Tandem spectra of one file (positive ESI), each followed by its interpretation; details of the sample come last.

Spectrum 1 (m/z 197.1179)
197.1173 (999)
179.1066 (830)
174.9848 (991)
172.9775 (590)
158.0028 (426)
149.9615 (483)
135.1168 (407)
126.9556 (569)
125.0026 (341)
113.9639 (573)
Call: Likely formula C11H16O3 ([M+H]+, ion C11H17O3+). Some main peaks are unassigned, so the spectrum may be mixed. Retention time: 0.3 min.

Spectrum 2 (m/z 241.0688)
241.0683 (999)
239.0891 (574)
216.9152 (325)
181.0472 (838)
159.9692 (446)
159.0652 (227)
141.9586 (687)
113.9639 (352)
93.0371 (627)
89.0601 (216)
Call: Likely formula C9H14O6 ([M+Na]+, ion C9H14NaO6+). Retention time: 0.3 min.

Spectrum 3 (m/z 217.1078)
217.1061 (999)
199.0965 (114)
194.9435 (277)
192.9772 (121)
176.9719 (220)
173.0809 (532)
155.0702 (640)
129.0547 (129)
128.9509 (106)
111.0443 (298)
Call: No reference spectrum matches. Ranked ion formulas (unconfirmed): C10H17O5+, score 0.84. If right, neutral C10H16O5, [M+H]+. If C10H17O5+: peaks explained: 199.0965 C10H15O4+, 173.0809 C8H13O4+, 155.0702 C8H11O3+, 129.0547 C6H9O3+, 111.0443 C6H7O2+. Precursor loses H2O to 199.0965. Retention time: 0.3 min.

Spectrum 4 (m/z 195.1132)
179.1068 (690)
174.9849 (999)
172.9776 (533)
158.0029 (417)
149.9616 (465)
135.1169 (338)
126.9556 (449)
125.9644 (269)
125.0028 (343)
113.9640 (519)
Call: Best ion formula, uncertain: C10H15N2O2+. Some main peaks are unassigned, so the spectrum may be mixed. Retention time: 0.4 min.

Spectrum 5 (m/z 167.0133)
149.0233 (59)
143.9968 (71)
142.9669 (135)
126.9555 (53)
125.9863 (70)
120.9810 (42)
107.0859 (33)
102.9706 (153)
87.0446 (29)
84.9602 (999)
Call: Reads as inorganic or metal-containing ion. Confidence 0.80. Retention time: 0.4 min.

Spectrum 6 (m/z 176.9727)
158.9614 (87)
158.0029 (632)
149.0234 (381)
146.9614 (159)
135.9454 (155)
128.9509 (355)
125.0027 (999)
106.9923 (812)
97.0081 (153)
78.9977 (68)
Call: Best ion formula, uncertain: C3H7Cl2O4+. Some main peaks are unassigned, so the spectrum may be mixed. Retention time: 0.8 min.

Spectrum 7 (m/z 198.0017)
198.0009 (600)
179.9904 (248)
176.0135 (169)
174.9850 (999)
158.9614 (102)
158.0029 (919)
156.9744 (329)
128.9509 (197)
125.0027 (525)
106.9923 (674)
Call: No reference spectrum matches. No confident formula. Precursor loses H2O to 179.9904. Retention time: 0.8 min.

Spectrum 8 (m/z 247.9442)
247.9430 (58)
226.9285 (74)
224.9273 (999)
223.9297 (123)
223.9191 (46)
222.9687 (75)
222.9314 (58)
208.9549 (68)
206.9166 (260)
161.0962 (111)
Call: Reads as inorganic or metal-containing ion. Confidence 0.80. Retention time: 0.8 min.

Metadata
Listed for the study as a whole: Synechococcus, environmental samples
Acquired on: Q Exactive HF-X
Preparation in this study: Solid-phase extracted (PPL) marine DOM samples; LC-MS/MS on Q Exactive HF-X, positive ionisation, MS2 acquisition.
This injection: method: positive mode, MS2, Q Exactive HF-X
Dataset: DOM Interlab-LCMS 2021 - lab 18
Keywords: DOM, Interlab LCMS
Accession: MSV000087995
